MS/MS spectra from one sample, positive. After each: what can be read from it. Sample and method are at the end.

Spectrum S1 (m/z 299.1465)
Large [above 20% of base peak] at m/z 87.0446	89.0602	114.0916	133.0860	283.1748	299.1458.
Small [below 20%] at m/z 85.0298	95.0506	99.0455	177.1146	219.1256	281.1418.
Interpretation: Ion formula probably C13H24NaO6+. A better scan would help confirm this. Confidence 0.74. Eluted at 1.1 min.

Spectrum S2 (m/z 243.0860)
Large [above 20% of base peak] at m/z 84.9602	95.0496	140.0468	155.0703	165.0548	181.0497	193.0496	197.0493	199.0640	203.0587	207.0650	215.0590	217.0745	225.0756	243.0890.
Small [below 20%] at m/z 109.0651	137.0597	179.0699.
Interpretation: [M+H]+ of C11H14O6; best candidate, uncertain: 2,3-dihydroxy-1-(4-hydroxy-3,5-dimethoxyphenyl)propan-1-one, COc1cc(C(=O)C(O)CO)cc(OC)c1O. Eluted at 1.1 min.

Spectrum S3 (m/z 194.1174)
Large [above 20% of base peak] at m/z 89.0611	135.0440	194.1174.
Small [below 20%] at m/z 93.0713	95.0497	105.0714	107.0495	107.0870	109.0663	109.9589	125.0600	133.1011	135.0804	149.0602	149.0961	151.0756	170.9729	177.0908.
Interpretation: The ion is C11H16NO2+. Eluted at 1.1 min.

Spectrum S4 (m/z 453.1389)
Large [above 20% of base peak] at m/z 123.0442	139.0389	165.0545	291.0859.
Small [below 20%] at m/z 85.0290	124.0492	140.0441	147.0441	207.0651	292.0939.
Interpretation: [M+H]+ of C21H24O11; a weak lead is Catechin 7-O-glucopyranoside, OCC1OC(Oc2cc(O)c3c(c2)OC(c2ccc(O)c(O)c2)C(O)C3)C(O)C(O)C1O or something close to it. Likely class: Flavonoids. Confidence 0.50. Eluted at 1.1 min.
Ranked candidates for C21H24O11 [M+H]+: Catechin 7-O-glucopyranoside, OCC1OC(Oc2cc(O)c3c(c2)OC(c2ccc(O)c(O)c2)C(O)C3)C(O)C(O)C1O (0.50); Catechin-5-O-glucoside, OCC1OC(Oc2cc(O)cc3c2CC(O)C(c2ccc(O)c(O)c2)O3)C(O)C(O)C1O (0.17); Catechin 4'-O-glucopyranoside, OCC1OC(Oc2ccc(C3Oc4cc(O)cc(O)c4CC3O)cc2O)C(O)C(O)C1O (0.07); Catechin 3'-glucoside, OCC1OC(Oc2cc(C3Oc4cc(O)cc(O)c4CC3O)ccc2O)C(O)C(O)C1O (0.05); not listed (0.21)

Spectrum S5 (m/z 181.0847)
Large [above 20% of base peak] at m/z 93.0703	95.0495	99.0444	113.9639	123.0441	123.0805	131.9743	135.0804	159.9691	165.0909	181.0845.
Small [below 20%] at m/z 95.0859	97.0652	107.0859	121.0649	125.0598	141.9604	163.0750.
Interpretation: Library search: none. No confident formula. Mass differences fit H2O to 163.0750. By mass alone: 125.0598 C7H9O2+, 123.0441 C7H7O2+, 99.0444 C5H7O2+, 95.0495 C6H7O+, 93.0703 C7H9+. Eluted at 1.2 min.

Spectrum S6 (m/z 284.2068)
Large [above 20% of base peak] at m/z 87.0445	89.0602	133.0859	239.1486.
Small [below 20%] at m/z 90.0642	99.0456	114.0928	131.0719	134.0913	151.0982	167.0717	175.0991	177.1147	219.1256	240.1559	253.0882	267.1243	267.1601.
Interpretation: Ion formula probably C12H30NO6+. Confidence 0.63. Eluted at 1.1 min.
Ranked candidates for C12H26O6 [M+NH4]+: 3,6,9,12,15-Pentaoxaheptadecan-1-ol, CCOCCOCCOCCOCCOCCO (0.18); CCOC(COCCOCCOCCO)OCC (in silico) (0.03); not listed (0.79)

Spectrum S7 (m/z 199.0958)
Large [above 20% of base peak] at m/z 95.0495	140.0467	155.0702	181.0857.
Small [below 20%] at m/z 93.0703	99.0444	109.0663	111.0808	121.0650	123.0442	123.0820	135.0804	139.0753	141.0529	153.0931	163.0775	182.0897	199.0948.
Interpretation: Ion C10H15O4+, likely [M+H]+ of C10H14O4; structure open. A better scan would help confirm this. Confidence 0.79. Eluted at 1.1 min.

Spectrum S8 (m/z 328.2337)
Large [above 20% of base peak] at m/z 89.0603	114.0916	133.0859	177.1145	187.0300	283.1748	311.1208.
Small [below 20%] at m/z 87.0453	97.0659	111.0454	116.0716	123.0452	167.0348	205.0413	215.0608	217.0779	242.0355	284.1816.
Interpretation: Ion formula probably C14H34NO7+. A better scan would help confirm this. Confidence 0.60. Eluted at 1.1 min.

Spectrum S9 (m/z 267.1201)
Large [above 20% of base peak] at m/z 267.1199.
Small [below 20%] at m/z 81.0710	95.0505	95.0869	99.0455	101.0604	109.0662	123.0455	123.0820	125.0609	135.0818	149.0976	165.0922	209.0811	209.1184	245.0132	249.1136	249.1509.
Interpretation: Ion formula probably C12H20NaO5+. A better scan would help confirm this. Eluted at 1.1 min.

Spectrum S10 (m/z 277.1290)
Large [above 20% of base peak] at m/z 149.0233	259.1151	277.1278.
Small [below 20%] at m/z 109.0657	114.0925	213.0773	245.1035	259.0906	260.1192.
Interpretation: Ion formula probably C12H21O7+. A better scan would help confirm this. Eluted at 1.1 min.

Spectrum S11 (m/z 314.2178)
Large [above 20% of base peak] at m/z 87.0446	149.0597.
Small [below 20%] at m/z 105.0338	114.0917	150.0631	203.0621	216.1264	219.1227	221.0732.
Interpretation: Ion formula probably C13H32NO7+. A better scan would help confirm this. Confidence 0.63. Eluted at 1.1 min.

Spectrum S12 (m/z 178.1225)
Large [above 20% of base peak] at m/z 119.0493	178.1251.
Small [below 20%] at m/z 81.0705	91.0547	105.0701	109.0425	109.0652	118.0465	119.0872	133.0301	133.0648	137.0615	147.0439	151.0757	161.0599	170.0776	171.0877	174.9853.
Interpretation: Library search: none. No confident formula. Mass differences fit C2H7N to 133.0648, C3H9N to 119.0493. By mass alone: 109.0652 C7H9O+, 105.0701 C8H9+, 91.0547 C7H7+. Commonly read as 91.0547 (benzyl or tropylium), though other structures fit. Eluted at 1.1 min.

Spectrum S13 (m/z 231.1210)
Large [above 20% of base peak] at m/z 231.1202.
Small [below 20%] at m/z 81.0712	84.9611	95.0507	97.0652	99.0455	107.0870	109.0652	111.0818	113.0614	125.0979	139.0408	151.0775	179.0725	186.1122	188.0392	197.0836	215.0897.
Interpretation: Ion formula probably C9H20NaO5+. This ion alone may not settle the call. Eluted at 1.1 min.

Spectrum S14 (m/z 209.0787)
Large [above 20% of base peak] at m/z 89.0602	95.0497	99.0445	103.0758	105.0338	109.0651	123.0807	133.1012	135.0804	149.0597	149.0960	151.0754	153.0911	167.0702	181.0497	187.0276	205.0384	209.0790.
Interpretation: Ion C9H14NaO4+, likely [M+Na]+ of C9H14O4; structure open. A better scan would help confirm this. Confidence 0.81. Eluted at 1.1 min.

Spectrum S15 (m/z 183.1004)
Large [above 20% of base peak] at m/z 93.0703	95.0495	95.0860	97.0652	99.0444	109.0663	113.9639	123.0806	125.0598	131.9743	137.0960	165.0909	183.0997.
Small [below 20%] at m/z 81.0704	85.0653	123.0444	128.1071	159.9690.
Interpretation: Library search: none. No confident formula. Mass differences fit H2O to 165.0909, CH2O2 to 137.0960. By mass alone: 125.0598 C7H9O2+, 99.0444 C5H7O2+, 95.0860 C7H11+, 95.0495 C6H7O+, 93.0703 C7H9+. Eluted at 1.1 min.

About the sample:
Listed for the study as a whole: Homo sapiens, environmental samples
Acquired on: Orbitrap (Q-Exactive)
Preparation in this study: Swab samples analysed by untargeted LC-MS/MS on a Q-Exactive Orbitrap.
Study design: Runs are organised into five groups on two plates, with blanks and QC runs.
Material: swab
